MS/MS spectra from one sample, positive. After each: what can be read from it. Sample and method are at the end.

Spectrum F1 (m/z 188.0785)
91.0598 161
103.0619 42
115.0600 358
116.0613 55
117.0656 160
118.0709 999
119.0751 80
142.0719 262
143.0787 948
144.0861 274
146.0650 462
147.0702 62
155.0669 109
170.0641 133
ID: Neutral losses: CH2O2 to 142.0719. Fragments with one fitting formula: 117.0656 C4H9N2O2+. Observed at 2.2 min.

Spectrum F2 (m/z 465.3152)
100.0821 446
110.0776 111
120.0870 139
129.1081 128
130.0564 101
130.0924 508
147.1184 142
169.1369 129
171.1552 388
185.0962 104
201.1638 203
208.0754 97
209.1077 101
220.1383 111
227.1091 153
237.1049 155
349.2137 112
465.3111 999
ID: Fragments with one fitting formula: 147.1184 C11H15+. Observed at 3.0 min.

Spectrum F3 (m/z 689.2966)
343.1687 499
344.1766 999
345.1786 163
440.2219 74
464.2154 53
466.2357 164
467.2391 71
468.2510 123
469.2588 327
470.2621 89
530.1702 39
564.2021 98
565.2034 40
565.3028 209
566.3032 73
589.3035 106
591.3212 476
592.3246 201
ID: Neutral losses: H3PO4 to 591.3212. Tentative formulas, best first: C32H50O14P+ (100% of fragment height). Observed at 3.9 min.

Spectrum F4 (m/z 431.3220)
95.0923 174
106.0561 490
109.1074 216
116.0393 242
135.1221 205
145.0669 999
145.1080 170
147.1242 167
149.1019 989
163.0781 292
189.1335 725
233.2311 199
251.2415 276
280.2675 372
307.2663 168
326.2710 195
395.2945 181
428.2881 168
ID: Fragments with one fitting formula: 147.1242 C5H15N4O+, 145.1080 C5H13N4O+. Observed at 6.7 min.

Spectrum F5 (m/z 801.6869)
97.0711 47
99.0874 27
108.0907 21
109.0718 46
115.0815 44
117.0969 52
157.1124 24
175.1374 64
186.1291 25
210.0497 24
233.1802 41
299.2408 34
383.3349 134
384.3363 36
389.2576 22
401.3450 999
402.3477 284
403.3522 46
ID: Tentative composition C54H89O4+. A better scan would help confirm this. Observed at 8.3 min.

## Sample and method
Source: Mus musculus
Instrument: impact
Preparation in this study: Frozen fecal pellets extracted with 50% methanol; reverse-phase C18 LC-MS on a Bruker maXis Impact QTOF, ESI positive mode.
Time: day 90 post-infection
Extract: 50% methanol
Treatment: Trypanosoma cruzi infection (CL+Luc)
Method: LC-MS C18 positive ESI, maXis Impact
Health: Chagas disease (infected)
Infection phase: post
Material: feces
Latitude and longitude as deposited: 32.84 N, 117.26 W
